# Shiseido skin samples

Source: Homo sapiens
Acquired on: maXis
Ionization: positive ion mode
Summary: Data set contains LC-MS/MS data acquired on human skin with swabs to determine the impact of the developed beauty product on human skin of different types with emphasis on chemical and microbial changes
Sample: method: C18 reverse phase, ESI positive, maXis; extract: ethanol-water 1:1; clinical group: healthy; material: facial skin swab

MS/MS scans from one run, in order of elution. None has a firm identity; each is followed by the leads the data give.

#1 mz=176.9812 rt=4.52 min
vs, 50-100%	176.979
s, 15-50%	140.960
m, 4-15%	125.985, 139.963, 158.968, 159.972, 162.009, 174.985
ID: Reads as inorganic or metal-containing ion. This scan alone may not settle the call.

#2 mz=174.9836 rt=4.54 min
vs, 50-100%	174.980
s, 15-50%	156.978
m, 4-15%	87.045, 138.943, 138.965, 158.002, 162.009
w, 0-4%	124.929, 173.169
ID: Reads as inorganic or metal-containing ion.

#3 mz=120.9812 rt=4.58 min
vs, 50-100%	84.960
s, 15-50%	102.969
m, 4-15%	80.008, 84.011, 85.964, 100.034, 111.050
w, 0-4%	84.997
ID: Reads as inorganic or metal-containing ion. This scan alone may not settle the call.

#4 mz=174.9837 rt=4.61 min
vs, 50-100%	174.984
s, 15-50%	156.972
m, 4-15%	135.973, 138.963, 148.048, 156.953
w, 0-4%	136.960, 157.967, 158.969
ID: Reads as inorganic or metal-containing ion.

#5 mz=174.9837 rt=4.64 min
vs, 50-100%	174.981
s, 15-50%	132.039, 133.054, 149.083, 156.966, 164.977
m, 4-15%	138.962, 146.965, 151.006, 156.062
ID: Reads as inorganic or metal-containing ion. This scan alone may not settle the call.

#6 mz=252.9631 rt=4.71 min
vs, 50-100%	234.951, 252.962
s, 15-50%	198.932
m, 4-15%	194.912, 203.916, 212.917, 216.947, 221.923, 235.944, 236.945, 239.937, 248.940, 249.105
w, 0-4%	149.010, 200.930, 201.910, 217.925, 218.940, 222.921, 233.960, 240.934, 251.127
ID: Reads as inorganic or metal-containing ion. This scan alone may not settle the call.

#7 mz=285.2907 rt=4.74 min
vs, 50-100%	240.233 [C15H30NO+ loss of C2H7N], 285.288 [C17H37N2O+ (precursor)]
s, 15-50%	273.931
m, 4-15%	133.064, 230.893, 230.947, 231.091, 241.234, 245.083, 246.137, 259.086, 266.952, 267.102, 268.207, 277.908
w, 0-4%	250.888
ID: Best ion formula, uncertain: C17H37N2O+. This scan alone may not settle the call.
Chance of each structure for C17H36N2O [M+H]+: N-[2-(dimethylamino)ethyl]tridecanamide, CCCCCCCCCCCCC(=O)NCCN(C)C 17% | N-[3-(Dimethylamino)propyl]dodecanamide, CCCCCCCCCCCC(=O)NCCCN(C)C 7% | N-[3-(ethylamino)propyl]dodecanamide, CCCCCCCCCCCC(=O)NCCCNCC 3% | something else 73%

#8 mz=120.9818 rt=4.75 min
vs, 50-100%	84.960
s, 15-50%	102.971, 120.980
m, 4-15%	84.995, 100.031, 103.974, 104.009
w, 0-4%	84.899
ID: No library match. No formula scored well. Mass differences fit H2O to 102.971, 2 H2O to 84.960.

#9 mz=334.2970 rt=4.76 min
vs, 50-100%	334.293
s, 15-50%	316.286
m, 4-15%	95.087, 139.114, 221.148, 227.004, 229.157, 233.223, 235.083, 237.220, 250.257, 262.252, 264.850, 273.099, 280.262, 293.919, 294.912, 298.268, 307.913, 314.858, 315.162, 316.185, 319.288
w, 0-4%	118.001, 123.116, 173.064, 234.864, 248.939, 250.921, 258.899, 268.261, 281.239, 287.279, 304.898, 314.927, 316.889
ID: Best ion formula, uncertain: C18H40NO4+.

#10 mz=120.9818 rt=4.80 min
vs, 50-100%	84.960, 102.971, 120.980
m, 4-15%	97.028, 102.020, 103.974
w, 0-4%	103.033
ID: Reads as inorganic or metal-containing ion. This scan alone may not settle the call.

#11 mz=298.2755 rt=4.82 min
vs, 50-100%	280.262 [C18H34NO+ loss of H2O]
s, 15-50%	281.268, 298.273 [C18H36NO2+ (precursor)]
m, 4-15%	97.104, 107.083, 109.099, 160.065, 197.192 [C13H25O+], 216.091, 223.099, 232.929, 235.251, 237.098, 239.089, 247.086, 250.256, 251.259, 258.939, 260.237, 262.252 [C18H32N+ loss of 2 H2O], 263.095, 263.248, 274.914, 276.888, 278.252, 279.921
w, 0-4%	281.916, 282.251
ID: C18H36NO2+; most likely C18H35NO2 as [M+H]+. No structure assigned.

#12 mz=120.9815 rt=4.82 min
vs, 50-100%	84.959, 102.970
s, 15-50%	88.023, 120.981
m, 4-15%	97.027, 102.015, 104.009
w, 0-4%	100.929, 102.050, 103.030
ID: Reads as inorganic or metal-containing ion. This scan alone may not settle the call.

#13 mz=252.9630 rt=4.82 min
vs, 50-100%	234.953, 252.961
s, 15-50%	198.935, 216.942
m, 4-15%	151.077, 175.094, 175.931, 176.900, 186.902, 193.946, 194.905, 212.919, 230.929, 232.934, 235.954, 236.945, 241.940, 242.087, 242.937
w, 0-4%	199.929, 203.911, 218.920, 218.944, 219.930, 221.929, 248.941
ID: Reads as inorganic or metal-containing ion.

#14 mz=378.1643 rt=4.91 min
vs, 50-100%	378.163 [C21H26ClFNO2+ (precursor)]
s, 15-50%	360.151 [C21H24ClFNO+ loss of H2O]
m, 4-15%	361.157
w, 0-4%	175.960, 177.982, 183.041, 193.975, 199.069 [C11H13ClF+], 223.046, 230.016, 244.048, 254.879, 266.182, 270.175, 272.888, 292.170, 296.193, 299.903, 300.188, 309.124, 320.897, 321.399, 323.354, 330.869, 334.158 [C19H25ClNO2+ loss of C2HF], 339.897, 341.835, 350.876, 356.048, 358.851, 360.201, 361.278, 361.889, 365.239, 368.204, 372.841
ID: [M+H]+ of C21H25ClFNO2; best candidate, uncertain: Reduced haloperidol, OC(CCCN1CCC(O)(c2ccc(Cl)cc2)CC1)c1ccc(F)cc1.
Chance of each structure for C21H25ClFNO2 [M+H]+: Reduced haloperidol, OC(CCCN1CCC(O)(c2ccc(Cl)cc2)CC1)c1ccc(F)cc1 61% | something else 39%

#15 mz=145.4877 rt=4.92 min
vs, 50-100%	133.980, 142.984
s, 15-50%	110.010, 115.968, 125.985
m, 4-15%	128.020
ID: Reads as inorganic or metal-containing ion.

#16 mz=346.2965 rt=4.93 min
vs, 50-100%	227.200 [C14H27O2+], 346.296 [C19H40NO4+ (precursor)]
m, 4-15%	228.202
w, 0-4%	162.020, 229.208, 344.185
ID: Ion formula C19H40NO4+; adduct and structure open. This scan alone may not settle the call.
